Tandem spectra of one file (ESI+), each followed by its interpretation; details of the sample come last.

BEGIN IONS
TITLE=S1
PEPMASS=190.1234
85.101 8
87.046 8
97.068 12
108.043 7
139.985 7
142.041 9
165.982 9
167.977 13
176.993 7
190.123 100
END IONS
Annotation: Best ion formula, uncertain: C12H16NO+. Another ion of the same compound would help confirm this. RT = 1.1 min

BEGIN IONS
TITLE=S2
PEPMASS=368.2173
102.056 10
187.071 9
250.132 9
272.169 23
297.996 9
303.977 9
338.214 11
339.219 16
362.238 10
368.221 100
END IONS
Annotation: By mass alone: 102.056 C4H8NO2+. RT = 2.0 min

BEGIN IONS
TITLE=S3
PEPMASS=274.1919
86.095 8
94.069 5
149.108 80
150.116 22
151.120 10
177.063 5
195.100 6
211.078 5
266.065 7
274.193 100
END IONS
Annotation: Candidate ion formulas, none certain: C16H24N3O+ 0.10. RT = 2.4 min

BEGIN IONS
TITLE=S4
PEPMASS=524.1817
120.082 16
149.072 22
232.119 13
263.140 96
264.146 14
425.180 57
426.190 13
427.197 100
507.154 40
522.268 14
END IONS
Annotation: Losses from the precursor: NH3 to 507.154. By mass alone: 120.082 C8H10N+. Often a marker: 120.082 (phenylalanine immonium); isomers are possible. RT = 2.5 min

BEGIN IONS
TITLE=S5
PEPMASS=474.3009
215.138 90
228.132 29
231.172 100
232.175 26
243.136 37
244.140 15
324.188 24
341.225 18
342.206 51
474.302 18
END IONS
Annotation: No annotation. RT = 2.9 min

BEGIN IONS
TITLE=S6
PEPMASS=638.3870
183.152 16 C10H19N2O+
186.126 32
211.147 12 C11H19N2O2+
215.140 75 C10H19N2O3+
216.149 18
311.176 14
424.251 27 C15H34N7O7+
425.275 53
426.281 21
638.390 100 C30H52N7O8+ precursor
END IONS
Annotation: C30H52N7O8+; most likely C30H51N7O8 as [M+H]+. No structure assigned. (p = 0.85). RT = 3.0 min

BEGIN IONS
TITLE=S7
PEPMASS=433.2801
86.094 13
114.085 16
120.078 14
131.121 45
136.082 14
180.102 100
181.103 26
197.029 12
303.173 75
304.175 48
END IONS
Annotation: Unknown. RT = 3.0 min

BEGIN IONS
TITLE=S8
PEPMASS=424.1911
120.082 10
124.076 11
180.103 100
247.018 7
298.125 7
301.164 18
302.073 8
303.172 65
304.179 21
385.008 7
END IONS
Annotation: Candidate ion formulas, none certain: C20H30N3O5S+ 0.08. By mass alone: 120.082 C8H10N+. RT = 3.0 min

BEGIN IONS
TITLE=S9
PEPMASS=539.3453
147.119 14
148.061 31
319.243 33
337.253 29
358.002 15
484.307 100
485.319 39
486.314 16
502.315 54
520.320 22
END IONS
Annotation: No annotation. RT = 3.6 min

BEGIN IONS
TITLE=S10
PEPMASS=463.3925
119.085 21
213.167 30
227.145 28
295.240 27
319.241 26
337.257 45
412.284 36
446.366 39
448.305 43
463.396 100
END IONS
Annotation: Losses from the precursor: NH3 to 446.366. RT = 3.8 min

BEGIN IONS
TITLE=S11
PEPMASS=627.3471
180.103 87 C10H14NO2+
181.108 20
303.172 100 C17H23N2O3+
329.148 26 C13H21N4O6+
337.179 28
377.173 25
414.304 64 C26H40NO3+
432.305 35
624.040 26
625.337 20
END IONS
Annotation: Best ion formula, uncertain: C33H47N4O8+. Another ion of the same compound would help confirm this. (p = 0.63). RT = 3.8 min

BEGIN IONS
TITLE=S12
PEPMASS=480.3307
199.152 27
211.147 20 C16H19+
337.252 34 C24H33O+
338.253 17
419.267 16
426.298 100
444.305 35
462.332 23
463.287 17
463.330 28
END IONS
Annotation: [M+H]+ of C27H45NO6; a weak lead is Ala-CA, CC(NC(=O)CCC(C)C1CCC2C3C(O)CC4CC(O)CCC4(C)C3CC(O)C12C)C(=O)O or something close to it. Likely class: Steroids and steroid derivatives. (p = 0.57). RT = 4.3 min

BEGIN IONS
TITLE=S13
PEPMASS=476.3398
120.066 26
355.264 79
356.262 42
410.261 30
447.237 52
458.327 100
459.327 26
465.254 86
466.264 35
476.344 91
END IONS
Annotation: By mass alone: 120.066 C4H10NO3+. RT = 4.6 min

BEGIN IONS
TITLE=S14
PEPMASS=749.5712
180.104 6
195.142 10
196.137 6
203.180 6 C15H23+
215.181 7 C16H23+
243.214 6 C18H27+
339.268 8 C24H35O+
357.282 100 C24H37O2+
358.284 36
375.286 10
END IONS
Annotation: Best ion formula, uncertain: C48H77O6+. (p = 0.55). RT = 4.7 min

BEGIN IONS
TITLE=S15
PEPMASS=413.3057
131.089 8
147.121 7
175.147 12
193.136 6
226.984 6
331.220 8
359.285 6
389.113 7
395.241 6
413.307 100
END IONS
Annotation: Best ion formula, uncertain: C27H41O3+. RT = 4.8 min

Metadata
Source: Homo sapiens
MS platform: impact
Preparation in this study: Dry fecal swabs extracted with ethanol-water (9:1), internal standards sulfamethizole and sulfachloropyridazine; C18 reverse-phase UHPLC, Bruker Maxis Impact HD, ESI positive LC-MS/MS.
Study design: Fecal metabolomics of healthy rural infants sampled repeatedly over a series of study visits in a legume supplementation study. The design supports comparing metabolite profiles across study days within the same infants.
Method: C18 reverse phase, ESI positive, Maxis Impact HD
Time: day 18
Clinical group: healthy
Extract: ethanol-water (9:1)
Material: feces
Study: Malawi Legume Study
MassIVE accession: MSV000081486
